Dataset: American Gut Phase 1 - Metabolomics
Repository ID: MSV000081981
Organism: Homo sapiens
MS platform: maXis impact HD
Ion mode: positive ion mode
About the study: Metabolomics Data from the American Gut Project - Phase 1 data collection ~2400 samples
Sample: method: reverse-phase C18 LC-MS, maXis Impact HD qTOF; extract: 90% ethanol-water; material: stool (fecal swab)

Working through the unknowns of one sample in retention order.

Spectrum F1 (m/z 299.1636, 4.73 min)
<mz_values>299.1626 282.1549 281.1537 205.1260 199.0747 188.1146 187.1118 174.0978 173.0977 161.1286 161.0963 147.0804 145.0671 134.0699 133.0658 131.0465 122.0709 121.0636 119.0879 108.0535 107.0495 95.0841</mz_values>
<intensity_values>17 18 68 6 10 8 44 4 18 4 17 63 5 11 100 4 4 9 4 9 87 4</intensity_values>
<ion>"C19H23O3+ precursor" "" "C19H21O2+ loss of H2O" "" "C13H11O2+" "" "C13H15O+" "" "" "" "C11H13O+" "C10H11O+" "" "" "" "" "" "C8H9O+" "" "" "C7H7O+" ""</ion>
What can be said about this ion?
Ion formula probably C19H23O3+. This scan alone may not settle the call.

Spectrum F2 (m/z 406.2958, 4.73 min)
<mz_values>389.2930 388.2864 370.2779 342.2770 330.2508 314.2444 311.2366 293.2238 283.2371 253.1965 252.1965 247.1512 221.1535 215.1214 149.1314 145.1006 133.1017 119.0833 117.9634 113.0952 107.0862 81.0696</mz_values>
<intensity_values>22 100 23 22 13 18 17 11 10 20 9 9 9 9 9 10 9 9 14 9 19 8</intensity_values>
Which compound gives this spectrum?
Composition C24H40NO4+; not identified further.

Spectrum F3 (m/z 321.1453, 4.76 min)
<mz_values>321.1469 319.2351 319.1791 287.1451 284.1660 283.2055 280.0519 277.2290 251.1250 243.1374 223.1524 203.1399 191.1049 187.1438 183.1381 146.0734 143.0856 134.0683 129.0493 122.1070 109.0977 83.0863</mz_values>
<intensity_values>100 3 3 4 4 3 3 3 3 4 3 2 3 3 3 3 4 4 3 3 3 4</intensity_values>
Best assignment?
Composition C19H22NaO3+; not identified further. This ion alone may not settle the call.

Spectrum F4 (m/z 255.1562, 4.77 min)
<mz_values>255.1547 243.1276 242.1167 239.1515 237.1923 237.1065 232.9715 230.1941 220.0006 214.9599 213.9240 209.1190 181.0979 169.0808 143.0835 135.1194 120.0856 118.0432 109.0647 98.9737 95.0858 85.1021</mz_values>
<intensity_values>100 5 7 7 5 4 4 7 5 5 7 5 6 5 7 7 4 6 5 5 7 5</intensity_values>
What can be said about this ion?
Ion formula probably C12H24NaO4+. This scan alone may not settle the call.

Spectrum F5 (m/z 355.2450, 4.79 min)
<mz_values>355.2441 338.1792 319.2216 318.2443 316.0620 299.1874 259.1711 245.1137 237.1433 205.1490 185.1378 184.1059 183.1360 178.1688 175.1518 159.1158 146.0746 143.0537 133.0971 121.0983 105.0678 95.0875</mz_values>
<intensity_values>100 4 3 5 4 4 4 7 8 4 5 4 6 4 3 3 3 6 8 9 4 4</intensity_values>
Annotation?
Composition C18H36NaO5+; not identified further. This ion alone may not settle the call.

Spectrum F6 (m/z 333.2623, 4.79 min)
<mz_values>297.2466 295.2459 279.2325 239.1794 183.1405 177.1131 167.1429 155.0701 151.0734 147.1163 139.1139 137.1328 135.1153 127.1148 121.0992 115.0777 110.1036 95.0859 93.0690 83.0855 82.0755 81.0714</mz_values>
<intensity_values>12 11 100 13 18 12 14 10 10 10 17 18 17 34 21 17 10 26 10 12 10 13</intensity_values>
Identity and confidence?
Composition C18H37O5+; not identified further. This scan alone may not settle the call.

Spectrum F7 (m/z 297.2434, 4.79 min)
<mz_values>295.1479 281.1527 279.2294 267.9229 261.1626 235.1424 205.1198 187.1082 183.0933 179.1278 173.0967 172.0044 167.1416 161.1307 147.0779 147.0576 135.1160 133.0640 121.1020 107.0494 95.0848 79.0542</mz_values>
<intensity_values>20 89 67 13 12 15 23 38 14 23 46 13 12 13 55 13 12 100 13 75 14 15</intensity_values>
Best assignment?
Ion formula probably C18H33O3+. Much of the strong signal is not assigned to this ion.

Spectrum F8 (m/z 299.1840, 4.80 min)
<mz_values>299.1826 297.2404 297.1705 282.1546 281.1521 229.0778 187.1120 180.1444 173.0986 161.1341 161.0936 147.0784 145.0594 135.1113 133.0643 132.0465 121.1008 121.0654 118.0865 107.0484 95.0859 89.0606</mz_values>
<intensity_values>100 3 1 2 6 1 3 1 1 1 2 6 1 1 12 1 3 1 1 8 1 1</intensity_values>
<ion>"C16H27O5+ precursor" "" "" "" "" "" "C13H15O+" "" "" "" "" "" "" "" "C9H9O+" "" "C9H13+" "C8H9O+" "" "C7H7O+" "C7H11+" ""</ion>
Which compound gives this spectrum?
Tentatively Artemether, COC1OC2OC3(C)CCC4C(C)CCC(C1C)C24OO3 (C16H26O5, [M+H]+). This scan alone may not settle the call.
Structure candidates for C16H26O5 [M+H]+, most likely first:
  0.52 Artemether, COC1OC2OC3(C)CCC4C(C)CCC(C1C)C24OO3
  0.07 COC1OC(OC(C)=O)C23OCCC2C(C)CCC3C1C
  0.04 CCC1CC2(CC)OC(=CC(=O)OC)C(O)(CC)C2C1O
  0.37 other

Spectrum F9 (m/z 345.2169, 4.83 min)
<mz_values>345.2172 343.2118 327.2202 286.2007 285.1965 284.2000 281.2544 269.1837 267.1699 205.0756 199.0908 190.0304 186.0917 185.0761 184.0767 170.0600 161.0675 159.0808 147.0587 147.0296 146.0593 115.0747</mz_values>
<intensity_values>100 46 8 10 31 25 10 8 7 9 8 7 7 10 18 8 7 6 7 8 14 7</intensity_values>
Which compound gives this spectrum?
Precursor loses C2H4O2 to 285.1965, C6H6 to 267.1699.

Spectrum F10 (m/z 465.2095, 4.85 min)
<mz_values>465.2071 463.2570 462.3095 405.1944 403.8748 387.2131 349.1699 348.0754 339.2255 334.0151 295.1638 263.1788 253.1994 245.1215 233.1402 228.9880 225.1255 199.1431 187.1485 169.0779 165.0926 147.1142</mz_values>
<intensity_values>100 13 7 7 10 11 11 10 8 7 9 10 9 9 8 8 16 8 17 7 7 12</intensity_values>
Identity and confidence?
Ion formula probably C22H34NaO9+. This scan alone may not settle the call.

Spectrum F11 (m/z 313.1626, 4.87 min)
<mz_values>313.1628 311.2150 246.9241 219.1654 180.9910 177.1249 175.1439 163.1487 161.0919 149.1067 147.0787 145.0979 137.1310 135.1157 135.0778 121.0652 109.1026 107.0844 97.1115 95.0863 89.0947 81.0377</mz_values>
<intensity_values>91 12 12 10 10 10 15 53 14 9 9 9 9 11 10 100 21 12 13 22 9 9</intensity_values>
<ion>"C14H26NaO6+ precursor" "" "" "" "" "C10H18NaO+" "" "C12H19+" "" "" "C8H12NaO+" "" "" "C10H15+" "C7H12NaO+" "C8H9O+" "" "C8H11+" "" "C7H11+" "" ""</ion>
What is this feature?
Ion formula probably C14H26NaO6+. This ion alone may not settle the call.

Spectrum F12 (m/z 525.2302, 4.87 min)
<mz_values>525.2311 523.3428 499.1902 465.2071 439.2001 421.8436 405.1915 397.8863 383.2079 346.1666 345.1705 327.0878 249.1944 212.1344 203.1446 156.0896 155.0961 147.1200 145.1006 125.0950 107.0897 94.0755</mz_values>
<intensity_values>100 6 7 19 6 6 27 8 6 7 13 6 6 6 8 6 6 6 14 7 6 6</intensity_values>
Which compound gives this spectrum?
Ion formula probably C24H38NaO11+. This scan alone may not settle the call.

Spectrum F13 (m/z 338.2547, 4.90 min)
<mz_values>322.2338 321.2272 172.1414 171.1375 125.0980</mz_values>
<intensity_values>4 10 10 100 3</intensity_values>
<ion>"" "C16H33O6+ loss of NH3" "" "C10H19O2+" ""</ion>
Best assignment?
Tentatively 2-[2-[2-(2-hydroxyethoxy)ethoxy]ethoxy]ethyl octanoate, CCCCCCCC(=O)OCCOCCOCCOCCO (C16H32O6, [M+NH4]+).
Structure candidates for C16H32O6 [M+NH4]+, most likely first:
  0.68 2-[2-[2-(2-hydroxyethoxy)ethoxy]ethoxy]ethyl octanoate, CCCCCCCC(=O)OCCOCCOCCOCCO
  0.04 CCCCC(CC)C(=O)OCCOCCOCCOCCO
  0.28 other

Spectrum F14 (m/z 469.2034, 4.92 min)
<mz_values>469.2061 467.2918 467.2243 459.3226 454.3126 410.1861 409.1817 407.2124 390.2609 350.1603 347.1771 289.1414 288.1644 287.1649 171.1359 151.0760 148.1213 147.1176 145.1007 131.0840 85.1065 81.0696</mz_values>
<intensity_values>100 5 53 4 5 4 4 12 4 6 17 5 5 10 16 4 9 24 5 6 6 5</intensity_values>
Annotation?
Ion formula probably C21H34NaO10+. This scan alone may not settle the call.

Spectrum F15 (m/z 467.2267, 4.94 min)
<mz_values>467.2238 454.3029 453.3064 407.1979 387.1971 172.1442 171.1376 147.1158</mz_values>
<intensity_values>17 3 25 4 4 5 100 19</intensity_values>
<ion>"C22H36NaO9+ precursor" "" "" "" "C17H32NaO8+ loss of C5H4O" "" "C10H19O2+" "C11H15+"</ion>
What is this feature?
Ion formula probably C22H36NaO9+. This scan alone may not settle the call.
